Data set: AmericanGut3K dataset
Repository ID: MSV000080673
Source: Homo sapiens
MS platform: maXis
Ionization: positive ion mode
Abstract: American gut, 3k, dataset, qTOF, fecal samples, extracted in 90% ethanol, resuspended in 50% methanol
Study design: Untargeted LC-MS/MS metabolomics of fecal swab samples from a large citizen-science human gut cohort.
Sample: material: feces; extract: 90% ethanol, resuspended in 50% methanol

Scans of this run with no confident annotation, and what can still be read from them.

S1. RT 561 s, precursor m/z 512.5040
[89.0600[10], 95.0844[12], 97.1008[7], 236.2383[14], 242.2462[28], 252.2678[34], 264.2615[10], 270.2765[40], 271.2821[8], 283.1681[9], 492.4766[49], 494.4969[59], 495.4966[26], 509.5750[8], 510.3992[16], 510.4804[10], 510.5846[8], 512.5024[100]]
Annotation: Composition C32H66NO3+; not identified further.

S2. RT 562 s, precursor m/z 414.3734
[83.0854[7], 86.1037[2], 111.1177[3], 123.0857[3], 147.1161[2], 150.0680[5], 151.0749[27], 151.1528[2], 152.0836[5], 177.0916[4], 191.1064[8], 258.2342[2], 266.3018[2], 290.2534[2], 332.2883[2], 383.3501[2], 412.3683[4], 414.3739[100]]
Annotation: Ion formula probably C28H48NO+. This ion alone may not settle the call.

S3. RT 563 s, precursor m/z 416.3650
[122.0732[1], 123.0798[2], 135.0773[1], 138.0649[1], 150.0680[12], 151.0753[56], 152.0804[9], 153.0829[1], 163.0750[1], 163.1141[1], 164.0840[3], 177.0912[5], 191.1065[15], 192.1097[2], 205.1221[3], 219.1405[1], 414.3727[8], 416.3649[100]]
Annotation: Candidate ion formulas, none certain: C24H51NO2P+, score 0.12.

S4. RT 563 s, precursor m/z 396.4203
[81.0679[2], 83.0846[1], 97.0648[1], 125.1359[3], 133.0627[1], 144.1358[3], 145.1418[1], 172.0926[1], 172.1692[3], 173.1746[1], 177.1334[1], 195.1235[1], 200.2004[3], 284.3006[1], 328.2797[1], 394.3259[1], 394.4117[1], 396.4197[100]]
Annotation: Ion formula probably C26H54NO+.

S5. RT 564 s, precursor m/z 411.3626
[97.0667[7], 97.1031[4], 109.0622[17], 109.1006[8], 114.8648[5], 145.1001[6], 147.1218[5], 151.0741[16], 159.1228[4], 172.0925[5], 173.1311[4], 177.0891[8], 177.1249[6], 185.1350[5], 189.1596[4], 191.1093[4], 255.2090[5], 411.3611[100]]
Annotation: Ion formula probably C29H47O+.

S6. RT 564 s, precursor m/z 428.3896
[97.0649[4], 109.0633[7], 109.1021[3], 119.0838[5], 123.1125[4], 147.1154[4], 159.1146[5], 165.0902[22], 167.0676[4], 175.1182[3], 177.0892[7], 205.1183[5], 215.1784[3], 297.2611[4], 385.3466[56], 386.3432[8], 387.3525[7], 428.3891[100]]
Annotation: Ion formula probably C29H50NO+. A better scan would help confirm this. Estimated probability 0.74.
Annotated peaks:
- 428.3891 precursor
- 386.3432 C26H44NO+
- 385.3466 C27H45O+
- 215.1784 C16H23+
- 97.0649 C6H9O+
Chance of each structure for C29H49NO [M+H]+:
- 0.13 CC(=O)NC1CCC2(C)C(=CCC3C2CCC2(C)C(C(C)CCCC(C)C)CCC32)C1
- 0.03 CCC(C=CC(C)C1(N)CCC2C3CC=C4CC(O)CCC4(C)C3CCC21C)C(C)C
- 0.03 CC(C)CCCC(C)C1CCC2C3CC=C4CC(CC(N)=O)CCC4(C)C3CCC12C
- 0.81 other

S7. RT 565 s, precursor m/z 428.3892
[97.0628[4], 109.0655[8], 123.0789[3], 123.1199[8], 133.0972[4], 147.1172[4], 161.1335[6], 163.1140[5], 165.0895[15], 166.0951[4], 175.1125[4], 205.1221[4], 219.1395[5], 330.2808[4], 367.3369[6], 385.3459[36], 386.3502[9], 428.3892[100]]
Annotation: Ion formula probably C29H50NO+.

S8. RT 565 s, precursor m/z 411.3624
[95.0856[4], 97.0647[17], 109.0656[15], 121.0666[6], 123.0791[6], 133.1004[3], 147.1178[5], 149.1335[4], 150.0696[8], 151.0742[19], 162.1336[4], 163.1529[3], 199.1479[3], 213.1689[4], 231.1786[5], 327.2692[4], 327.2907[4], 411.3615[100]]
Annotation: Ion formula probably C29H47O+. A better scan would help confirm this.
